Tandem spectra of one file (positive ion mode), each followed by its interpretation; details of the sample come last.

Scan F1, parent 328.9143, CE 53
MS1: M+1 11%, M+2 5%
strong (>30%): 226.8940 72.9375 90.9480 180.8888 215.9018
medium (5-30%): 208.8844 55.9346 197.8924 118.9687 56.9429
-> Reads as inorganic or metal-containing ion. Observed at 23.0 min.

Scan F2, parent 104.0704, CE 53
strong (>30%): 60.0812 [C3H10N+] 58.0656 [C3H8N+]
medium (5-30%): 59.0734
weak (<5%): 104.0711 [precursor]
-> Likely formula C4H9NO2 ([M+H]+, ion C4H10NO2+). The spectrum may be mixed. Observed at 23.0 min.

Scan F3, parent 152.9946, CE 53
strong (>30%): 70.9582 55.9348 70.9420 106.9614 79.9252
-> Reads as inorganic or metal-containing ion. The spectrum may be mixed. Observed at 23.0 min.

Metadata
Source: Rattus norvegicus
MS platform: Thermo Q Exactive Orbitrap
This injection: material: serum; health: chronic social isolation (depression model); time: 3 weeks treatment; dose: 15 mg/kg/day; treatment: fluoxetine; group: Chronic social isolation
Title: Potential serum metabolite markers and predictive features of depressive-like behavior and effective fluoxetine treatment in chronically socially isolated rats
